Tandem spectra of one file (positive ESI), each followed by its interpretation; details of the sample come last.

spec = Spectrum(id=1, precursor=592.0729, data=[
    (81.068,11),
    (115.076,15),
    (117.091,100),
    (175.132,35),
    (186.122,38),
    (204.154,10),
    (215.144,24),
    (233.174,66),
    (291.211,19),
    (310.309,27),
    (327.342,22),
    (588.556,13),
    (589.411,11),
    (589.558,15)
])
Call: Small ions: 115.076 C6H11O2+. tR 9.2 min.

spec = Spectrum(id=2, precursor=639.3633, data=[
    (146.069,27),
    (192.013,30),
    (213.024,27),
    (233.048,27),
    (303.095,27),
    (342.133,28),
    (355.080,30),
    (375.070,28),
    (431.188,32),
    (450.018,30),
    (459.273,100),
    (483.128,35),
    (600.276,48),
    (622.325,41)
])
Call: Tentative composition C26H56NO16+. The selected precursor is its M+1 isotope peak. tR 2.6 min.

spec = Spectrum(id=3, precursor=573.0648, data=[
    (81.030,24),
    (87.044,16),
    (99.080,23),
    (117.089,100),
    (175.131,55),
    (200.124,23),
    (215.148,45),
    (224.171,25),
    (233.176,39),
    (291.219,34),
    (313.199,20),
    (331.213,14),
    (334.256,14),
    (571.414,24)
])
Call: Small ions: 87.044 C4H7O2+. tR 9.1 min.

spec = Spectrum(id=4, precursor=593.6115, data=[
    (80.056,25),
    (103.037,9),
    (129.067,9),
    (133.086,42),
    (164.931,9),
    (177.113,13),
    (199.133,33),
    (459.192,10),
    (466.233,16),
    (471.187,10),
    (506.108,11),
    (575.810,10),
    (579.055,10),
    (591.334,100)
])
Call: No annotation. tR 4.1 min.

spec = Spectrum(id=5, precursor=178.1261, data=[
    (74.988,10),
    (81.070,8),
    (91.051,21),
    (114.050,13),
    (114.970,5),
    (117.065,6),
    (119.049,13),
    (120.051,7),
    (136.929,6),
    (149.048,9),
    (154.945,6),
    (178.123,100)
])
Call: Not annotated. tR 4.6 min.

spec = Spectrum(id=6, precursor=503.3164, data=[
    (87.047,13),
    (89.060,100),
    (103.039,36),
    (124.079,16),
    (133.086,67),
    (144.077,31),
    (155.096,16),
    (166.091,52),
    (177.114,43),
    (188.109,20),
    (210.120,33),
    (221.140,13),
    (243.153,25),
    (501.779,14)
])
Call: Tentative composition C21H47N2O11+. (p = 0.65). tR 3.5 min.
Chance of each structure for C21H43NO11 [M+NH4]+: 0.43 CC(C)(C)OC(=O)NOCCOCCOCCOCCOCCOCCOCCOCCO; 0.57 something else
Fragment ions: m/z 89.060 C4H9O2+; m/z 103.039 C4H7O3+; m/z 133.086 C6H13O3+; m/z 177.114 C11H15NO+•; m/z 221.140 C13H19NO2+•

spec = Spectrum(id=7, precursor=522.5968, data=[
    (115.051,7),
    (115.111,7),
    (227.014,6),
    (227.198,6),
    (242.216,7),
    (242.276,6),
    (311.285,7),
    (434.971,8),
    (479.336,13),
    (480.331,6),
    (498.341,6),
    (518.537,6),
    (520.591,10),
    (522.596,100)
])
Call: Tentative composition C36H76N+. tR 10.5 min.

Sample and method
Organism or sample type: Homo sapiens
Mass spectrometer: maXis
Study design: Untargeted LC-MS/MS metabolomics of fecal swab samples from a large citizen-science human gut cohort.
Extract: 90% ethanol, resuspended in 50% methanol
Clinical group: healthy
Material: feces
Title: AmericanGut3K dataset
Tags: Fecal
